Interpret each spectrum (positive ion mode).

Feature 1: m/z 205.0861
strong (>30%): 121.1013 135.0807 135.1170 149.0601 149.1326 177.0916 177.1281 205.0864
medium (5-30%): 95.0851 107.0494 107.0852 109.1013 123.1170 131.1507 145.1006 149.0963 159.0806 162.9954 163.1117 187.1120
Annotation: By mass alone: 145.1006 C11H13+, 135.0807 C9H11O+, 107.0852 C8H11+, 107.0494 C7H7O+, 95.0851 C7H11+. No confident formula. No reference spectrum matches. Retention 21.1 min.

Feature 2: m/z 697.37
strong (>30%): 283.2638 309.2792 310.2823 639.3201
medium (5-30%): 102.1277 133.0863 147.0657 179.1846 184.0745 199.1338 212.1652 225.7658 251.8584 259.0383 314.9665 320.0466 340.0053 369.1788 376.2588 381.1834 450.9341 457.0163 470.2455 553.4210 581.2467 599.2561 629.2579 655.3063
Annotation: By mass alone: 133.0863 C6H13O3+, 102.1277 C6H16N+. Commonly read as 133.0863 (polyethylene glycol unit), though other structures fit. No confident formula. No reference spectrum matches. Retention 22.6 min.

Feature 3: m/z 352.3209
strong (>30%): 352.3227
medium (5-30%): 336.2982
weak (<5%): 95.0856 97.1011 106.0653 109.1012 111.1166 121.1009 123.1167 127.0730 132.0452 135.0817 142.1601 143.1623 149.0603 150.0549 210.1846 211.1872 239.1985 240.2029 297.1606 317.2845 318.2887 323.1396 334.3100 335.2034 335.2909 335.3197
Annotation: By mass alone: 142.1601 C9H20N+, 123.1167 C9H15+, 121.1009 C9H13+, 111.1166 C8H15+, 109.1012 C8H13+, 106.0653 C7H8N+, 97.1011 C7H13+, 95.0856 C7H11+. No confident formula. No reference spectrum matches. Retention 21.2 min.

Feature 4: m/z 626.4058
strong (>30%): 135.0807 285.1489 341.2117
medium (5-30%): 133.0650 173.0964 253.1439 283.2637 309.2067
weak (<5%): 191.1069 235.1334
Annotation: By mass alone: 135.0807 C9H11O+. No confident formula. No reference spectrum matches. Retention 22.3 min.

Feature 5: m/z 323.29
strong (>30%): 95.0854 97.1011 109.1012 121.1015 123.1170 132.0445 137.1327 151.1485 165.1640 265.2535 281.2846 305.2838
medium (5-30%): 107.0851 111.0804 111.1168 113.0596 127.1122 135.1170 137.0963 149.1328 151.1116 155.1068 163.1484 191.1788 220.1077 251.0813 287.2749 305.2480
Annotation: By mass alone: 123.1170 C9H15+, 121.1015 C9H13+, 111.1168 C8H15+, 109.1012 C8H13+, 107.0851 C8H11+, 97.1011 C7H13+, 95.0854 C7H11+. No confident formula. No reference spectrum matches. Retention 22.1 min.

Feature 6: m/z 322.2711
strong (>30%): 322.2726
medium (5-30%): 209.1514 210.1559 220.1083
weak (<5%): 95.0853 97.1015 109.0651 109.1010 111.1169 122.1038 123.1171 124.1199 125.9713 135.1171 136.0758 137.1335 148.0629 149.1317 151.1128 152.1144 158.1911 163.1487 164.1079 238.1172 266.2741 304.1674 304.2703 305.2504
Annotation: By mass alone: 158.1911 C10H24N+, 111.1169 C8H15+, 109.1010 C8H13+, 109.0651 C7H9O+, 97.1015 C7H13+, 95.0853 C7H11+. No confident formula. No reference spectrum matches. Retention 23.3 min.

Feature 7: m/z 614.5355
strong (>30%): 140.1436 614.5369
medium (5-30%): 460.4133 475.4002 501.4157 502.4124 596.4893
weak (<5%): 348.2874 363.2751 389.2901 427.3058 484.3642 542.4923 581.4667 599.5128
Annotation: By mass alone: 140.1436 C9H18N+. No confident formula. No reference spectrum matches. Retention 23.2 min.

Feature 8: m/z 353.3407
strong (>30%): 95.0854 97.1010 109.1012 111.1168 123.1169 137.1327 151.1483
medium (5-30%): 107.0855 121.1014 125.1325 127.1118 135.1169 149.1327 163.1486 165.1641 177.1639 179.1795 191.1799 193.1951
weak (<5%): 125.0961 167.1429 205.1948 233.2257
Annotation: By mass alone: 165.1641 C12H21+, 151.1483 C11H19+, 149.1327 C11H17+, 137.1327 C10H17+, 135.1169 C10H15+, 125.1325 C9H17+, 123.1169 C9H15+, 121.1014 C9H13+, 111.1168 C8H15+, 109.1012 C8H13+, 107.0855 C8H11+, 97.1010 C7H13+, 95.0854 C7H11+. No confident formula. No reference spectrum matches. Retention 23.7 min.

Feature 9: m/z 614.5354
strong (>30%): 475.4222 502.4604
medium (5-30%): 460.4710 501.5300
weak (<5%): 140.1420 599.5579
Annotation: No confident formula. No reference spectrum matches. Retention 21.0 min.

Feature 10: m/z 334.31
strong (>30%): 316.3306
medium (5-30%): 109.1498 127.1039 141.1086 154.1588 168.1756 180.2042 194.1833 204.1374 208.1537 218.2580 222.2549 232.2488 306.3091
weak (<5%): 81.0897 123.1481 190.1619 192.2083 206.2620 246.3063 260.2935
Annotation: By mass alone: 168.1756 C11H22N+, 154.1588 C10H20N+. No confident formula. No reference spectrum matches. Retention 22.7 min.

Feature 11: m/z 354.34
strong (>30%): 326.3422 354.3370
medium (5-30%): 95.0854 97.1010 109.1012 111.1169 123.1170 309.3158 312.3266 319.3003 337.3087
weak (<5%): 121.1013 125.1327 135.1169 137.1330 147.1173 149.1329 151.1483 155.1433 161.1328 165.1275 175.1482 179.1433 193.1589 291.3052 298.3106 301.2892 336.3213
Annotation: By mass alone: 151.1483 C11H19+, 149.1329 C11H17+, 147.1173 C11H15+, 137.1330 C10H17+, 135.1169 C10H15+, 125.1327 C9H17+, 123.1170 C9H15+, 121.1013 C9H13+, 111.1169 C8H15+, 109.1012 C8H13+, 97.1010 C7H13+, 95.0854 C7H11+. No confident formula. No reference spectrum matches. Retention 21.1 min.

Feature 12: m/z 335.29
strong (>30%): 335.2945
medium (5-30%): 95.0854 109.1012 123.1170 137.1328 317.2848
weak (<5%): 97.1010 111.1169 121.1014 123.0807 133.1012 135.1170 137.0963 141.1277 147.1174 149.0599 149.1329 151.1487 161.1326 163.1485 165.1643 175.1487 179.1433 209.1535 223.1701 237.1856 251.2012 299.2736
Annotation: By mass alone: 135.1170 C10H15+, 133.1012 C10H13+, 123.1170 C9H15+, 123.0807 C8H11O+, 121.1014 C9H13+, 111.1169 C8H15+, 109.1012 C8H13+, 97.1010 C7H13+, 95.0854 C7H11+. No confident formula. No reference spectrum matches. Retention 20.6 min.

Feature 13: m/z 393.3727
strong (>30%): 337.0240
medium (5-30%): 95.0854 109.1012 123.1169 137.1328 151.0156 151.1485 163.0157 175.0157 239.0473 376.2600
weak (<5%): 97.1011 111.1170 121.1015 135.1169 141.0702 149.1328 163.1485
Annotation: By mass alone: 151.1485 C11H19+, 137.1328 C10H17+, 123.1169 C9H15+, 109.1012 C8H13+, 95.0854 C7H11+. No confident formula. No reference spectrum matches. Retention 23.1 min.

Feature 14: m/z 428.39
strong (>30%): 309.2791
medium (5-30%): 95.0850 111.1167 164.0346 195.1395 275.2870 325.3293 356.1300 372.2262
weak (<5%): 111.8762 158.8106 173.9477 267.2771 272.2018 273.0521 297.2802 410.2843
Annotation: By mass alone: 111.1167 C8H15+, 95.0850 C7H11+. No confident formula. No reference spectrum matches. Retention 20.6 min.

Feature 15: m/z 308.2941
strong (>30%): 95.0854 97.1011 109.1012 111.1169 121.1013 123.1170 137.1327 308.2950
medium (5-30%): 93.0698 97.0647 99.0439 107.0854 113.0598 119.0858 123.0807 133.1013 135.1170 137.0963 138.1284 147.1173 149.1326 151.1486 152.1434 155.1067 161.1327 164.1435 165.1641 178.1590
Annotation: By mass alone: 165.1641 C12H21+, 164.1435 C11H18N+, 152.1434 C10H18N+, 151.1486 C11H19+, 149.1326 C11H17+, 138.1284 C9H16N+, 137.1327 C10H17+, 135.1170 C10H15+, 123.1170 C9H15+, 123.0807 C8H11O+, 121.1013 C9H13+, 111.1169 C8H15+, 109.1012 C8H13+, 107.0854 C8H11+, 97.1011 C7H13+, 95.0854 C7H11+, 93.0698 C7H9+. No confident formula. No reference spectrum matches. Retention 22.6 min.

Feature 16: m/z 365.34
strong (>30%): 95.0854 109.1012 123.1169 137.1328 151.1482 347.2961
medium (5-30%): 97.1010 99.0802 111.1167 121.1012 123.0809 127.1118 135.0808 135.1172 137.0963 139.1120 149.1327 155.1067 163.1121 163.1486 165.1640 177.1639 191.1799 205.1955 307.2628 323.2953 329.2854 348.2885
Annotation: By mass alone: 165.1640 C12H21+, 163.1486 C12H19+, 163.1121 C11H15O+, 151.1482 C11H19+, 149.1327 C11H17+, 139.1120 C9H15O+, 137.1328 C10H17+, 137.0963 C9H13O+, 135.1172 C10H15+, 135.0808 C9H11O+, 123.1169 C9H15+, 123.0809 C8H11O+, 121.1012 C9H13+, 111.1167 C8H15+, 109.1012 C8H13+, 97.1010 C7H13+, 95.0854 C7H11+. No confident formula. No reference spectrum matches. Retention 20.5 min.

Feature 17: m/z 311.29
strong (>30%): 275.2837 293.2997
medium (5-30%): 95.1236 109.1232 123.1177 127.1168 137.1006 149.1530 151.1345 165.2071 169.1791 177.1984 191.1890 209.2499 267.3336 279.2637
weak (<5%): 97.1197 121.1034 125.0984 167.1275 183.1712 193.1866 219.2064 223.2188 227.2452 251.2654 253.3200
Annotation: No confident formula. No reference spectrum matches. Retention 20.9 min.

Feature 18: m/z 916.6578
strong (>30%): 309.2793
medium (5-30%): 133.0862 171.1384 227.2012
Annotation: By mass alone: 171.1384 C10H19O2+, 133.0862 C6H13O3+. No confident formula. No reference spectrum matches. Retention 22.7 min.

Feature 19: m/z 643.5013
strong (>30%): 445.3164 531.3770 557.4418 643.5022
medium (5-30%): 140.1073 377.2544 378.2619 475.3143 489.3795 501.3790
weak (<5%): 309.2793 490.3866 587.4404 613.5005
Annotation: By mass alone: 140.1073 C8H14NO+. No confident formula. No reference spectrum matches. Retention 21.6 min.

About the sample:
Sample origin: Homo sapiens
Acquired on: LTQ Orbitrap Velos
Material: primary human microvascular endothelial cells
Time: 36 h
Extract: MPLEx chloroform phase (lipids)
Method: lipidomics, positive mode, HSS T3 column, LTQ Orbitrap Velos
Treatment: mock infection
Dataset: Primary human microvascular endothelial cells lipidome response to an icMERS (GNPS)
Keywords: omics, lipidomics, MERS-CoV
Accession: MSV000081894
